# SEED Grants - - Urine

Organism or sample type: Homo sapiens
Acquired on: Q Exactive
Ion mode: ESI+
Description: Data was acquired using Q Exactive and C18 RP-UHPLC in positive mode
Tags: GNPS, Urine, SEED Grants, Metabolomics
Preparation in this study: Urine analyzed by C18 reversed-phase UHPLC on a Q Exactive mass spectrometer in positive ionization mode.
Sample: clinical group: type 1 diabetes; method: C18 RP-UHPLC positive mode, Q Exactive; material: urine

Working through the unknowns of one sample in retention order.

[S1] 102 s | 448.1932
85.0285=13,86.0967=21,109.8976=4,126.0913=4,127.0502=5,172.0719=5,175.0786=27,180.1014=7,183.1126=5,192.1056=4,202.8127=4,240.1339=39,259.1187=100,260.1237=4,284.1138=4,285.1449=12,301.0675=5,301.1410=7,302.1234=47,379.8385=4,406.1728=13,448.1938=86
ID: Tentatively NC1=NC2NCC(CNc3ccc(C(=O)NC(CCC(=O)O)C(=O)O)cc3)NC2C(=O)N1 (C19H25N7O6, [M+H]+). Class: Carboxylic acids and derivatives. This scan alone may not settle the call. Estimated probability 0.53.
Fragment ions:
85.0285 C4H5O2+
86.0967 C5H12N+
127.0502 C5H7N2O2+
172.0719 C6H10N3O3+
180.1014 C10H14NO2+
183.1126 C9H15N2O2+
240.1339 C11H18N3O3+
301.0675 C12H9N6O4+
301.1410 C14H17N6O2+
302.1234 C14H16N5O3+
406.1728 C18H24N5O6+ loss of CH2N2
448.1938 precursor
Possible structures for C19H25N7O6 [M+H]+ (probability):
NC1=NC2NCC(CNc3ccc(C(=O)NC(CCC(=O)O)C(=O)O)cc3)NC2C(=O)N1 0.53
none of these 0.47

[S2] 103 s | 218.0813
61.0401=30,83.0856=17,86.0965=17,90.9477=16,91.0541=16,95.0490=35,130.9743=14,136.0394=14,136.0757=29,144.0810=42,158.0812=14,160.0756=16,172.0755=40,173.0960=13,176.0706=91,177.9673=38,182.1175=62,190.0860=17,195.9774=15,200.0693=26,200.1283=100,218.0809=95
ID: Ion formula C12H12NO3+; adduct and structure open.

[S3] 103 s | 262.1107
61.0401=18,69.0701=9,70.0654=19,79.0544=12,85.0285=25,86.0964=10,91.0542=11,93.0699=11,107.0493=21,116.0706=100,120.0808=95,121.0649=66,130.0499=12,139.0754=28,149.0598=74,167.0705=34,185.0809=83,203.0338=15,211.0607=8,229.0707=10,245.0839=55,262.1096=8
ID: Best ion formula, uncertain: C11H20NO4S+. Estimated probability 0.81.
Fragment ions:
69.0701 C5H9+
70.0654 C4H8N+
79.0544 C6H7+
85.0285 C4H5O2+
86.0964 C5H12N+
91.0542 C7H7+
93.0699 C7H9+
107.0493 C7H7O+
116.0706 C5H10NO2+
120.0808 C8H10N+
121.0649 C8H9O+
130.0499 C5H8NO3+
139.0754 C8H11O2+
149.0598 C9H9O2+
167.0705 C9H11O3+ loss of C2H9NOS
185.0809 C9H13O4+ loss of C2H7NS
245.0839 C11H17O4S+ loss of NH3
262.1096 precursor

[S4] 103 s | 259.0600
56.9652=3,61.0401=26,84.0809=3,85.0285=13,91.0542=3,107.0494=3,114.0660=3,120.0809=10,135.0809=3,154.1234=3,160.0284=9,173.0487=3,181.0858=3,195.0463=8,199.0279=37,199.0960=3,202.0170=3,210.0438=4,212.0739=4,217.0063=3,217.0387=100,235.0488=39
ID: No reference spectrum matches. No formula scored well. Low-mass fragments fit 85.0285 C4H5O2+.

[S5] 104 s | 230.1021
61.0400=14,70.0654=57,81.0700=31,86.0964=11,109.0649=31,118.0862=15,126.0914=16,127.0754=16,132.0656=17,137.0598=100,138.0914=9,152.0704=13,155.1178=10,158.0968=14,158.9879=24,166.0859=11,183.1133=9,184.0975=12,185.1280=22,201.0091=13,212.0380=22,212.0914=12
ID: Tentatively the lipid FA 8:2;O2 amide of glycine (C10H15NO5, [M+H]+). Estimated probability 0.69.
Fragment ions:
70.0654 C4H8N+
81.0700 C6H9+
86.0964 C5H12N+
109.0649 C7H9O+
118.0862 C5H12NO2+
126.0914 C7H12NO+
127.0754 C7H11O2+
132.0656 C5H10NO3+ loss of C5H6O2
137.0598 C8H9O2+ loss of C2H7NO3
138.0914 C8H12NO+ loss of C2H4O4
152.0704 C8H10NO2+ loss of C2H6O3
166.0859 C9H12NO2+ loss of CH2O2 + H2O
184.0975 C9H14NO3+ loss of CH2O2
212.0914 C10H14NO4+ loss of H2O

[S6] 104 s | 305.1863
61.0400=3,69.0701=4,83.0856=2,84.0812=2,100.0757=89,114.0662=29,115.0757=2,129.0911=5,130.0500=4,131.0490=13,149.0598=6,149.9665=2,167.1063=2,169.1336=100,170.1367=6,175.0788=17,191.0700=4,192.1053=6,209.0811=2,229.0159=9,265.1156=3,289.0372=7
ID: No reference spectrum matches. No formula scored well. Low-mass fragments fit 169.1336 C9H17N2O+, 129.0911 C7H13O2+, 114.0662 C4H8N3O+, 100.0757 C5H10NO+.

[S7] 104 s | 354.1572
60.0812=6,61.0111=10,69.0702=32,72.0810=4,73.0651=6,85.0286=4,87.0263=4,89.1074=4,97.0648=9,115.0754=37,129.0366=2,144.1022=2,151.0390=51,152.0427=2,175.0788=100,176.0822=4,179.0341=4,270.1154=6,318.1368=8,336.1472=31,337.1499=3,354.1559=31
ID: C14H28NO7S+; most likely C14H27NO7S as [M+H]+. No structure assigned. Estimated probability 0.72.
Fragment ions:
60.0812 C3H10N+
61.0111 C2H5S+
69.0702 C5H9+
73.0651 C4H9O+
97.0648 C6H9O+
115.0754 C6H11O2+
151.0390 C8H7O3+
175.0788 C8H15O2S+
179.0341 C9H7O4+
270.1154 C13H20NO3S+ loss of CH8O4
318.1368 C14H24NO5S+ loss of 2 H2O
336.1472 C14H26NO6S+ loss of H2O
354.1559 precursor

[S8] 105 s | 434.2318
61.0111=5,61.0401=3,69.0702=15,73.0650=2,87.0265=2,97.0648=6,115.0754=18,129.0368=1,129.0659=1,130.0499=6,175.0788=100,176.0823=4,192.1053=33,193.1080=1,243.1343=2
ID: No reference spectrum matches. Ranked ion formulas (unconfirmed): C19H36N3O6S+ (98% of fragment height). If right, neutral C19H35N3O6S, [M+H]+. If C19H36N3O6S+: fragment formulas: 192.1053 C8H18NO2S+, 175.0788 C8H15O2S+, 130.0499 C5H8NO3+, 115.0754 C6H11O2+, 97.0648 C6H9O+, 69.0702 C5H9+, 61.0111 C2H5S+.

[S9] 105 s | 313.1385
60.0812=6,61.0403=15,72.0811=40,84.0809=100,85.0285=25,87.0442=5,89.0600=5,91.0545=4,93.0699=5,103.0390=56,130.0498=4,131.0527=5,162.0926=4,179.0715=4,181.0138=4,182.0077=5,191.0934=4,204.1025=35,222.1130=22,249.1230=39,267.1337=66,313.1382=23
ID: C14H21N2O6+; most likely C14H20N2O6 as [M+H]+. No structure assigned. This scan alone may not settle the call. Estimated probability 0.71.
Fragment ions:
60.0812 C3H10N+
72.0811 C4H10N+
84.0809 C5H10N+
85.0285 C4H5O2+
87.0442 C4H7O2+
89.0600 C4H9O2+
91.0545 C7H7+
93.0699 C7H9+
103.0390 C4H7O3+
130.0498 C5H8NO3+
181.0138 C8H5O5+
182.0077 C7H4NO5+
204.1025 C12H14NO2+
222.1130 C12H16NO3+ loss of C2H5NO3
249.1230 C13H17N2O3+ loss of CH2O2 + H2O
267.1337 C13H19N2O4+ loss of CH2O2
313.1382 precursor

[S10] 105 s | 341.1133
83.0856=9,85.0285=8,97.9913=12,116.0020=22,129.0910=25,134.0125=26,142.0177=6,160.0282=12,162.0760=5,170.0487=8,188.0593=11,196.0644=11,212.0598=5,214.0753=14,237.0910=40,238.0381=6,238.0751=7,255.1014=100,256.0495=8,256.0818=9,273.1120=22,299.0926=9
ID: Reads as metal adduct ion. Estimated probability 0.54.

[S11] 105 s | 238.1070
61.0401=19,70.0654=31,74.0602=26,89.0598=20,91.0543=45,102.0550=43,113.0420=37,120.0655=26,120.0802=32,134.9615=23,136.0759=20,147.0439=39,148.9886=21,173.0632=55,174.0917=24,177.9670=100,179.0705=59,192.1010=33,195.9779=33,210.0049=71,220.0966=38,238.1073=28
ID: C12H16NO4+; most likely C12H15NO4 as [M+H]+. No structure assigned. This scan alone may not settle the call. Estimated probability 0.93.
Fragment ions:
70.0654 C4H8N+
74.0602 C3H8NO+
89.0598 C4H9O2+
91.0543 C7H7+
102.0550 C4H8NO2+
120.0655 C4H10NO3+
120.0802 C8H10N+
136.0759 C8H10NO+
147.0439 C9H7O2+ loss of C3H9NO2
174.0917 C11H12NO+ loss of CH2O2 + H2O
179.0705 C10H11O3+ loss of C2H5NO
192.1010 C11H14NO2+ loss of CH2O2
220.0966 C12H14NO3+ loss of H2O
238.1073 precursor
Possible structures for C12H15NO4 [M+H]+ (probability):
phenylacetylthreonine, CC(O)C(NC(=O)Cc1ccccc1)C(=O)O 0.18
none of these 0.82

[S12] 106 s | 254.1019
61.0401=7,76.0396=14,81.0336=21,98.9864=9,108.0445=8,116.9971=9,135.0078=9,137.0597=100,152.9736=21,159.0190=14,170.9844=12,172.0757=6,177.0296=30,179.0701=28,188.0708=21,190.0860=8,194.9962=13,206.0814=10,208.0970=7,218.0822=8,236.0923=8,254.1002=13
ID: Best ion formula, uncertain: C12H16NO5+. Estimated probability 0.50.
Fragment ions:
76.0396 C2H6NO2+
81.0336 C5H5O+
108.0445 C6H6NO+
137.0597 C8H9O2+
172.0757 C11H10NO+ loss of CH6O4
179.0701 C10H11O3+ loss of C2H5NO2
188.0708 C11H10NO2+ loss of CH6O3
190.0860 C11H12NO2+ loss of CH2O2 + H2O
206.0814 C11H12NO3+ loss of CH4O2
208.0970 C11H14NO3+ loss of CH2O2
236.0923 C12H14NO4+ loss of H2O
254.1002 precursor

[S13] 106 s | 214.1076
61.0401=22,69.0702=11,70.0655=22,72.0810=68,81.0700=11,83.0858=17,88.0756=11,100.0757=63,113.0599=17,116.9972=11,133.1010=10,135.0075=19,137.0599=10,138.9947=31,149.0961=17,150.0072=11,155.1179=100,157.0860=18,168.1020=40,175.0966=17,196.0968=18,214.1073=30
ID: C10H16NO4+; most likely C10H15NO4 as [M+H]+. No structure assigned. Estimated probability 0.75.
Fragment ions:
69.0702 C5H9+
70.0655 C4H8N+
72.0810 C4H10N+
81.0700 C6H9+
83.0858 C6H11+
88.0756 C4H10NO+
100.0757 C5H10NO+
113.0599 C6H9O2+
137.0599 C8H9O2+ loss of C2H7NO2
157.0860 C8H13O3+ loss of C2H3NO
168.1020 C9H14NO2+ loss of CH2O2
175.0966 C8H15O4+ loss of C2HN
196.0968 C10H14NO3+ loss of H2O
214.1073 precursor

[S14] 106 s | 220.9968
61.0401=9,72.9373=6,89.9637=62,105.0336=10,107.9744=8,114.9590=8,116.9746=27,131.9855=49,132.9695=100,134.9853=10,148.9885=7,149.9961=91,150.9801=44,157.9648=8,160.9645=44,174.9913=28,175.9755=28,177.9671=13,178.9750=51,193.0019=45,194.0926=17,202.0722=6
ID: Reads as inorganic or metal-containing ion. Estimated probability 0.80.

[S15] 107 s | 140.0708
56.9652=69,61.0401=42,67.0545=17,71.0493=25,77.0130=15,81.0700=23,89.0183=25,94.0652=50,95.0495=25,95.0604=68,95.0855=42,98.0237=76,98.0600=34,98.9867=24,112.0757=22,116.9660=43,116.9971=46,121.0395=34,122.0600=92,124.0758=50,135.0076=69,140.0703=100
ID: Ion formula C7H10NO2+; adduct and structure open.

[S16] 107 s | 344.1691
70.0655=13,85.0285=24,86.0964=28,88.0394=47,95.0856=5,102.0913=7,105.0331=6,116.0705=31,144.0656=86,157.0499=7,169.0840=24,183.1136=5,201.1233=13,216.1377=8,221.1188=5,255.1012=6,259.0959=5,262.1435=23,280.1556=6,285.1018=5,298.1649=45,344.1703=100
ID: C16H26NO7+; most likely C16H25NO7 as [M+H]+. No structure assigned. Estimated probability 0.86.
Fragment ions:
70.0655 C4H8N+
85.0285 C4H5O2+
86.0964 C5H12N+
88.0394 C3H6NO2+
95.0856 C7H11+
102.0913 C5H12NO+
105.0331 C7H5O+
116.0705 C5H10NO2+
144.0656 C6H10NO3+
157.0499 C7H9O4+
216.1377 C14H18NO+
255.1012 C16H15O3+ loss of H11NO4
259.0959 C15H15O4+ loss of CH11NO3
262.1435 C15H20NO3+ loss of CH6O4
298.1649 C15H24NO5+ loss of CH2O2
344.1703 precursor

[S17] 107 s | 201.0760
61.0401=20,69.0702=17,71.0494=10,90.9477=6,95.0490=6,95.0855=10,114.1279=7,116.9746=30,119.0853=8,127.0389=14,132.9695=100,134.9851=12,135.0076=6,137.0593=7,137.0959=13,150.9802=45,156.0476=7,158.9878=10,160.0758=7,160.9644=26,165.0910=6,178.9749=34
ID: Best ion formula, uncertain: C9H13O5+. Another ion of the same compound would help confirm this. Some main peaks are unassigned, so the spectrum may be mixed.

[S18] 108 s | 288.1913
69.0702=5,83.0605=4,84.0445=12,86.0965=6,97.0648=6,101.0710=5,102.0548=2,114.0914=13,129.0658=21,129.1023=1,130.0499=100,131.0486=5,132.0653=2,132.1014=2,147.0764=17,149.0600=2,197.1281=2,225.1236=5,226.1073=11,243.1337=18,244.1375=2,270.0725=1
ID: Probably FA 8:1 amide of glutamine, C13H22N2O4, as [M+NH4]+. Estimated probability 0.80.
Fragment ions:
69.0702 C5H9+
83.0605 C4H7N2+
84.0445 C4H6NO+
86.0965 C5H12N+
97.0648 C6H9O+
101.0710 C4H9N2O+
114.0914 C6H12NO+
129.0658 C5H9N2O2+
130.0499 C5H8NO3+
131.0486 C9H7O+
147.0764 C5H11N2O3+
225.1236 C11H17N2O3+ loss of C2H9NO
243.1337 C11H19N2O4+ loss of C2H7N

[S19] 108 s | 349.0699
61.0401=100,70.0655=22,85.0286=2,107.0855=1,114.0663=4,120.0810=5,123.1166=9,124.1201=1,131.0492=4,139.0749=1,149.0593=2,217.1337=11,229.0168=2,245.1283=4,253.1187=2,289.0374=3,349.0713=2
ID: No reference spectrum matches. Ranked ion formulas (unconfirmed): C12H17N2O8S+ (79% of fragment height). Low-mass fragments fit 123.1166 C9H15+, 120.0810 C8H10N+, 70.0655 C4H8N+. Possible markers: 70.0655 (proline immonium).

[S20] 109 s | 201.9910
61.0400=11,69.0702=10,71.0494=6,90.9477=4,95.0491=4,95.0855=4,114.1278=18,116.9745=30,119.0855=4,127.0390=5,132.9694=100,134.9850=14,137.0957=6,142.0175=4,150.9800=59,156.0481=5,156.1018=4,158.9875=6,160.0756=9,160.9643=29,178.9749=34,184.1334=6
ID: Reads as inorganic or metal-containing ion. Estimated probability 0.80.

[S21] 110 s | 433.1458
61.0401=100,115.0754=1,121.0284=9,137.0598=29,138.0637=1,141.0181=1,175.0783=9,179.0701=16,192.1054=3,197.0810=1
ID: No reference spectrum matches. Ranked ion formulas (unconfirmed): C18H29N2O6S2+ (100% of fragment height). If right, neutral C18H28N2O6S2, [M+H]+. If C18H29N2O6S2+: assigned ions: 179.0701 C10H11O3+, 175.0783 C8H15O2S+, 137.0598 C8H9O2+, 121.0284 C7H5O2+.

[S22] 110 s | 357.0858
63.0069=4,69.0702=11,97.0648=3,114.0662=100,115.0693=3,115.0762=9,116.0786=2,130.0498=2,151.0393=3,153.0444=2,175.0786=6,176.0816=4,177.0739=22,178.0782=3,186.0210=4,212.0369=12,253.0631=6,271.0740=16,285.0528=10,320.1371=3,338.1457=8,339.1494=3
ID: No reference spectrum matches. Ranked ion formulas (unconfirmed): C13H17N4O6S+ (72% of fragment height). Low-mass fragments fit 114.0662 C4H8N3O+, 69.0702 C5H9+.
